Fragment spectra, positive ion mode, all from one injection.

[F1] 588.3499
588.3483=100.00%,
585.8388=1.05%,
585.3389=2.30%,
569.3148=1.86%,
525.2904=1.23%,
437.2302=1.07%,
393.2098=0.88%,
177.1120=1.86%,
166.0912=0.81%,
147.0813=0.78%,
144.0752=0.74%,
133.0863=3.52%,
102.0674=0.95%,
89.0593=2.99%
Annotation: Small ions: 144.0752 C5H10N3O2+, 89.0593 C4H9O2+. No formula scored well. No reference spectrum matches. tR 6.2 min.

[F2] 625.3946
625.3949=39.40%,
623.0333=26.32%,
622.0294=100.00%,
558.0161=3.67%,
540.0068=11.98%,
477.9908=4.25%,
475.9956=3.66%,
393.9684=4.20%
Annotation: The ion is C32H58NaO10+. Another ion of the same compound would help confirm this. Much of the strong signal is not assigned to this ion. tR 11.7 min.

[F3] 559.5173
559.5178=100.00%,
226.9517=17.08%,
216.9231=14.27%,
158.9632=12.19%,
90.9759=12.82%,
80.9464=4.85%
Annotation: Reads as inorganic or metal-containing ion. tR 11.1 min.

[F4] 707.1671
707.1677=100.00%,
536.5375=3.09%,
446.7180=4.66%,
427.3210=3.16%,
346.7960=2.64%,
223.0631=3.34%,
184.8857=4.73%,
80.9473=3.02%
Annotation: Reads as siloxane background ion. This scan alone may not settle the call. tR 9.3 min.

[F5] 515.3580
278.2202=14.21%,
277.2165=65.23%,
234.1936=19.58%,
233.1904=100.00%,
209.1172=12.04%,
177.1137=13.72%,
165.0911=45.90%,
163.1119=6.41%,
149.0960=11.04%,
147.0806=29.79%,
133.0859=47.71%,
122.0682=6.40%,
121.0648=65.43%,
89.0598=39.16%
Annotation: [M+H]+ of C28H50O8; best candidate, uncertain: CC(C)(C)CC(C)(C)c1ccc(OCCOCCOCCOCCOCCOCCOCCO)cc1. Likely class: Benzene and substituted derivatives. tR 6.6 min.
Chance of each structure for C28H50O8 [M+H]+: CC(C)(C)CC(C)(C)c1ccc(OCCOCCOCCOCCOCCOCCOCCO)cc1, p=0.65; CCCCCCCCc1ccc(OCCOCCOCCOCCOCCOCCOCCO)cc1, p=0.03; not listed, p=0.32
Peak assignments: 277.2165 C18H29O2+; 233.1904 C16H25O+; 209.1172 C12H17O3+; 165.0911 C10H13O2+; 163.1119 C11H15O+; 149.0960 C10H13O+; 147.0806 C10H11O+; 121.0648 C8H9O+

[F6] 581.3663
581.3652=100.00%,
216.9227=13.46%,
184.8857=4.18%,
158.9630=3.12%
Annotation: The ion is C30H54NaO9+. Another ion of the same compound would help confirm this. tR 10.6 min.

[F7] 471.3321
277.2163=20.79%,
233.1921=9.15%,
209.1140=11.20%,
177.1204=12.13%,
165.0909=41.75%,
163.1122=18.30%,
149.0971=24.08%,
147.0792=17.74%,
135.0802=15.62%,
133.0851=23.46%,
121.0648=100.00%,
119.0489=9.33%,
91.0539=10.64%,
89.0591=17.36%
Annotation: [M+H]+ of C26H46O7; best candidate, uncertain: CC(C)(C)CC(C)(C)c1ccc(OCCOCCOCCOCCOCCOCCO)cc1. Likely class: Benzene and substituted derivatives. tR 6.7 min.
Chance of each structure for C26H46O7 [M+H]+: CC(C)(C)CC(C)(C)c1ccc(OCCOCCOCCOCCOCCOCCO)cc1, p=0.62; not listed, p=0.38
Peak assignments: 277.2163 C18H29O2+ (C8H18O5 lost); 165.0909 C10H13O2+; 163.1122 C11H15O+; 149.0971 C10H13O+; 147.0792 C10H11O+; 135.0802 C9H11O+; 121.0648 C8H9O+; 119.0489 C8H7O+; 91.0539 C7H7+

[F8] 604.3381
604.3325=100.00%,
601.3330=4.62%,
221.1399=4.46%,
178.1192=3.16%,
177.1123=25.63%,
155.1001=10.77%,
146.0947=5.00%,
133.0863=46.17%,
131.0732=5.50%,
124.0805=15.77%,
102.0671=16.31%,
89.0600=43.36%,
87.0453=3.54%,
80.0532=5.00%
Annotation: Small ions: 89.0600 C4H9O2+, 87.0453 C4H7O2+. No formula scored well. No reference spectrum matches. tR 4.1 min.

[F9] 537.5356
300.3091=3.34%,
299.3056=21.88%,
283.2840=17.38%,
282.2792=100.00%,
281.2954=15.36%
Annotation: [M+H]+ of C34H68N2O2; a weak lead is N-[2-(hexadecanoylamino)ethyl]hexadecanamide, CCCCCCCCCCCCCCCC(=O)NCCNC(=O)CCCCCCCCCCCCCCC or something close to it. Likely class: Fatty Acyls. tR 11.3 min.
Chance of each structure for C34H68N2O2 [M+H]+: N-[2-(hexadecanoylamino)ethyl]hexadecanamide, CCCCCCCCCCCCCCCC(=O)NCCNC(=O)CCCCCCCCCCCCCCC, p=0.68; not listed, p=0.32
Peak assignments: 299.3056 C18H39N2O+; 282.2792 C18H36NO+; 281.2954 C18H37N2+

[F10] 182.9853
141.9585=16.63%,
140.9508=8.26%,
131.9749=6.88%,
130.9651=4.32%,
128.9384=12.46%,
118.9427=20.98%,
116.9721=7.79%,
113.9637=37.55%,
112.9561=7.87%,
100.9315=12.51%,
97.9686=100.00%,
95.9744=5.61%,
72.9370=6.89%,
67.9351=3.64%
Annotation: Reads as inorganic or metal-containing ion. tR 12.4 min.

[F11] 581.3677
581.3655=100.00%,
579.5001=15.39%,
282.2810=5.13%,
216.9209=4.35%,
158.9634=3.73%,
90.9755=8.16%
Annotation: The ion is C30H54NaO9+. Another ion of the same compound would help confirm this. tR 11.4 min.

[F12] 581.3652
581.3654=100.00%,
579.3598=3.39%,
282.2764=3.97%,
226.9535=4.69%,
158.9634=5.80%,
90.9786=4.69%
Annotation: Ion formula probably C30H54NaO9+. Another ion of the same compound would help confirm this. tR 11.3 min.

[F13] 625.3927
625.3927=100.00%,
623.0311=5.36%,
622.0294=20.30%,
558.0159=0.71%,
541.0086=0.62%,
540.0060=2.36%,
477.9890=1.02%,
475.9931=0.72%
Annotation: The ion is C32H58NaO10+. Another ion of the same compound would help confirm this. tR 6.7 min.

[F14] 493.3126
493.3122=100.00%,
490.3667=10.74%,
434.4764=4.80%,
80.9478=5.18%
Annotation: The ion is C26H46NaO7+. Another ion of the same compound would help confirm this. tR 10.9 min.

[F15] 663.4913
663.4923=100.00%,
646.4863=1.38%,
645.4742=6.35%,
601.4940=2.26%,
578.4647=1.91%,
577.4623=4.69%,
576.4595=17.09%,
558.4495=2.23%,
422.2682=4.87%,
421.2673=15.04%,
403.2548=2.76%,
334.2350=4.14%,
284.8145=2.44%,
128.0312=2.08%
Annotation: [M+Na]+ of C36H68N2O7; a weak lead is Topostin D (D640), CCCCCCCCCCCCCC(CC(=O)NCC(=O)NC(CO)C(=O)O)OC(=O)CCCCCCCCCCCC(C)C or something close to it. Likely class: Carboxylic acids and derivatives. tR 9.9 min.
Chance of each structure for C36H68N2O7 [M+Na]+: CC(C)CCCCCCCCCCCC(=O)OC(CCCCCCCCCCC(C)C)CC(=O)NCC(=O)NC(CO)C(=O)O, p=0.30; Topostin D (D640), CCCCCCCCCCCCCC(CC(=O)NCC(=O)NC(CO)C(=O)O)OC(=O)CCCCCCCCCCCC(C)C, p=0.11; NAGlySer 15:0/16:0, CCCCCCCCCCCCCCC(=O)OC(CCCCCCCC)CCCCCCC(=O)NCC(=O)NC(CO)C(=O)O, p=0.04; CC(C)CCCCCCCCCCCC(CC(=O)NCC(=O)NC(CO)C(=O)O)OC(=O)CCCCCCCCCCC(C)C (in silico), p=0.03; not listed, p=0.52
Peak assignments: 663.4923 C36H68N2NaO7+ precursor; 601.4940 C35H66N2NaO4+ (CH2O3 lost); 421.2673 C21H38N2NaO5+; 403.2548 C21H36N2NaO4+; 128.0312 C3H7NNaO3+

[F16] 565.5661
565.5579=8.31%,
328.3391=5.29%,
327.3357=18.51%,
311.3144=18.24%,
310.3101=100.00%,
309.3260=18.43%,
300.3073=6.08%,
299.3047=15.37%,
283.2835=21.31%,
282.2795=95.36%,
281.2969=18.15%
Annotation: Likely N-[2-(hexadecanoylamino)ethyl]octadecanamide, CCCCCCCCCCCCCCCCCC(=O)NCCNC(=O)CCCCCCCCCCCCCCC or a close isomer (C36H72N2O2, [M+H]+). Likely class: Fatty Acyls. tR 9.4 min.
Chance of each structure for C36H72N2O2 [M+H]+: N-[2-(hexadecanoylamino)ethyl]octadecanamide, CCCCCCCCCCCCCCCCCC(=O)NCCNC(=O)CCCCCCCCCCCCCCC, p=0.73; not listed, p=0.27
Peak assignments: 327.3357 C20H43N2O+; 310.3101 C20H40NO+; 309.3260 C20H41N2+; 299.3047 C18H39N2O+; 282.2795 C18H36NO+; 281.2969 C18H37N2+

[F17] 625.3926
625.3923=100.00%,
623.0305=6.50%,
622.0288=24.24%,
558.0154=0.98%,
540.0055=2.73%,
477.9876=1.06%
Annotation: The ion is C32H58NaO10+. Another ion of the same compound would help confirm this. tR 6.7 min.

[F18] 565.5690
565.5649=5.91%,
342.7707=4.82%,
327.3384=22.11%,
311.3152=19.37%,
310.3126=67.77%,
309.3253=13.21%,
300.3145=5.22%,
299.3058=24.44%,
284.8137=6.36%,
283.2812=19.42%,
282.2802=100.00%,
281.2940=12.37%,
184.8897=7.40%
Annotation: Likely N-[2-(hexadecanoylamino)ethyl]octadecanamide, CCCCCCCCCCCCCCCCCC(=O)NCCNC(=O)CCCCCCCCCCCCCCC or a close isomer (C36H72N2O2, [M+H]+). Likely class: Fatty Acyls. tR 9.4 min.
Chance of each structure for C36H72N2O2 [M+H]+: N-[2-(hexadecanoylamino)ethyl]octadecanamide, CCCCCCCCCCCCCCCCCC(=O)NCCNC(=O)CCCCCCCCCCCCCCC, p=0.73; not listed, p=0.27
Peak assignments: 565.5649 C36H73N2O2+ precursor; 327.3384 C20H43N2O+; 310.3126 C20H40NO+; 309.3253 C20H41N2+; 299.3058 C18H39N2O+; 282.2802 C18H36NO+; 281.2940 C18H37N2+

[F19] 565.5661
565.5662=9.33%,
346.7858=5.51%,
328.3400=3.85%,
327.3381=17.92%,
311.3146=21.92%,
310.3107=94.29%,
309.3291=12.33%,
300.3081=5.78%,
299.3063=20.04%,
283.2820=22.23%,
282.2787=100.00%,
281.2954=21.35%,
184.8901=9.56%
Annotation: Likely N-[2-(hexadecanoylamino)ethyl]octadecanamide, CCCCCCCCCCCCCCCCCC(=O)NCCNC(=O)CCCCCCCCCCCCCCC or a close isomer (C36H72N2O2, [M+H]+). Likely class: Fatty Acyls. tR 9.4 min.
Chance of each structure for C36H72N2O2 [M+H]+: N-[2-(hexadecanoylamino)ethyl]octadecanamide, CCCCCCCCCCCCCCCCCC(=O)NCCNC(=O)CCCCCCCCCCCCCCC, p=0.73; not listed, p=0.27
Peak assignments: 565.5662 C36H73N2O2+ precursor; 327.3381 C20H43N2O+; 310.3107 C20H40NO+; 299.3063 C18H39N2O+; 282.2787 C18H36NO+; 281.2954 C18H37N2+

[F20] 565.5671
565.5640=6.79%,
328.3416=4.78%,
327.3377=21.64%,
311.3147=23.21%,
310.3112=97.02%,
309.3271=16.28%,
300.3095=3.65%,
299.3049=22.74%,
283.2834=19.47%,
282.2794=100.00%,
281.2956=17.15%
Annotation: Likely N-[2-(hexadecanoylamino)ethyl]octadecanamide, CCCCCCCCCCCCCCCCCC(=O)NCCNC(=O)CCCCCCCCCCCCCCC or a close isomer (C36H72N2O2, [M+H]+). Likely class: Fatty Acyls. tR 9.5 min.
Chance of each structure for C36H72N2O2 [M+H]+: N-[2-(hexadecanoylamino)ethyl]octadecanamide, CCCCCCCCCCCCCCCCCC(=O)NCCNC(=O)CCCCCCCCCCCCCCC, p=0.73; not listed, p=0.27
Peak assignments: 565.5640 C36H73N2O2+ precursor; 327.3377 C20H43N2O+; 310.3112 C20H40NO+; 309.3271 C20H41N2+; 299.3049 C18H39N2O+; 282.2794 C18H36NO+; 281.2956 C18H37N2+

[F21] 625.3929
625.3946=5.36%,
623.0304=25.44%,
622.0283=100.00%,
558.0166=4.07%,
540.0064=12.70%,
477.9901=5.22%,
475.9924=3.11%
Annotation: The ion is C32H58NaO10+. Another ion of the same compound would help confirm this. Much of the strong signal is not assigned to this ion. tR 10.0 min.

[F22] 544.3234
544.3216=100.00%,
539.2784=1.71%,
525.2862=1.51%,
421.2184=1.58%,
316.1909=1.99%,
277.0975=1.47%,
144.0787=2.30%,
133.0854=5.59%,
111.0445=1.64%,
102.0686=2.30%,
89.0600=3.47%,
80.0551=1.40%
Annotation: Small ions: 89.0600 C4H9O2+. Candidate ion formulas, none certain: C29H47NNaO7+ (77% of fragment height). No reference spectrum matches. tR 6.2 min.

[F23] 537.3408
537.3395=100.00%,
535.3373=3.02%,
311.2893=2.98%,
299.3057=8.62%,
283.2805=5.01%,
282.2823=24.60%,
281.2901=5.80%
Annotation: Ion formula probably C30H49O8+. This scan alone may not settle the call. tR 11.8 min.

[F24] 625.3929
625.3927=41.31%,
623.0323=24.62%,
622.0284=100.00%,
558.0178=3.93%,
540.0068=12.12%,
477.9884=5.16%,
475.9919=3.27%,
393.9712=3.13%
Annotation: The ion is C32H58NaO10+. Another ion of the same compound would help confirm this. Much of the strong signal is not assigned to this ion. tR 6.8 min.

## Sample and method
Organism: Homo sapiens
Mass spectrometer: maXis
Study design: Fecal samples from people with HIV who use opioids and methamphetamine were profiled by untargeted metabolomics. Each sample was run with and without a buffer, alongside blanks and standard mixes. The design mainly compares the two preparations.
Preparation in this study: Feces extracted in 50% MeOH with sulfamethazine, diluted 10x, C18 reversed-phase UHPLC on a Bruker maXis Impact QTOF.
Sample: extract: 50% methanol; treatment: no buffer; clinical group: HIV infection with opioid and methamphetamine addiction; method: C18 RP-UHPLC, Bruker maXis Impact; material: feces
Title: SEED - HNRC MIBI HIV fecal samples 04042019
